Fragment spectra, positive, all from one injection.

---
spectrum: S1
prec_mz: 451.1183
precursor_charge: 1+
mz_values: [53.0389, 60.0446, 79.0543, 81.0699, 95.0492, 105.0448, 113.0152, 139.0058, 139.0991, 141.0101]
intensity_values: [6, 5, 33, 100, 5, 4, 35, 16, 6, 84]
[M+H]+ of C22H24Cl2N2O4; best candidate, uncertain: ISRIB, OC(COc1ccc(Cl)cc1)=NC1CCC(N=C(O)COc2ccc(Cl)cc2)CC1. Class: Phenol ethers. (p = 0.68). It comes off at 356 s.
Peaks:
- m/z 141.0101 C7H6ClO+
- m/z 139.0058 C6H4ClN2+
- m/z 113.0152 C6H6Cl+
- m/z 105.0448 C6H5N2+
- m/z 95.0492 C6H7O+
- m/z 81.0699 C6H9+
- m/z 79.0543 C6H7+
- m/z 60.0446 C2H6NO+
- m/z 53.0389 C4H5+
Candidates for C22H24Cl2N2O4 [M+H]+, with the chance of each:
- 0.68 ISRIB, OC(COc1ccc(Cl)cc1)=NC1CCC(N=C(O)COc2ccc(Cl)cc2)CC1
- 0.05 O=C(COc1ccc(Cl)cc1)NC1CCCC(NC(=O)COc2ccc(Cl)cc2)C1
- 0.04 CC1(NC(=O)COc2ccc(Cl)cc2)CC(C)(NC(=O)COc2ccc(Cl)cc2)C1
- 0.23 none of these

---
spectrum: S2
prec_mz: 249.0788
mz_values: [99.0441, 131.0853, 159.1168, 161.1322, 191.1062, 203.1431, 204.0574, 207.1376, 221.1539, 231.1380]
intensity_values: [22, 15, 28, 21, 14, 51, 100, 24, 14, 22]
[M+H]+ of C13H13ClN2O; best candidate, uncertain: Selisistat, NC(=O)C1CCCc2c1[nH]c1ccc(Cl)cc21. Some main peaks are unassigned, so the spectrum may be mixed. It comes off at 330 s.

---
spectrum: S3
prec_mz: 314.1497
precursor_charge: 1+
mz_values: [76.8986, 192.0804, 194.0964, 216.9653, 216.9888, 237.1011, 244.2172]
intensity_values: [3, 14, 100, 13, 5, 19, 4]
[M+NH4]+ of C17H16N2O3; best candidate, uncertain: Eslicarbazepine acetate, CC(=O)OC1Cc2ccccc2N(C(N)=O)c2ccccc21. (p = 0.56). It comes off at 221 s.
Peaks:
- m/z 237.1011 C15H13N2O+ (loss of C2H7NO2)
- m/z 194.0964 C14H12N+
- m/z 192.0804 C14H10N+
Candidates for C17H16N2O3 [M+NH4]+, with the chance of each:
- 0.56 Eslicarbazepine acetate, CC(=O)OC1Cc2ccccc2N(C(N)=O)c2ccccc21
- 0.44 none of these

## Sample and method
Preparation in this study: LC-accurate mass MS/MS in positive ESI mode with a PFP column; mixtures of compound standards.
Material: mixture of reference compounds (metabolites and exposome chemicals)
Method: positive ESI, PFP column
Run type: standard
Title: 2022 CASMI Contest - Raw Data
Accession: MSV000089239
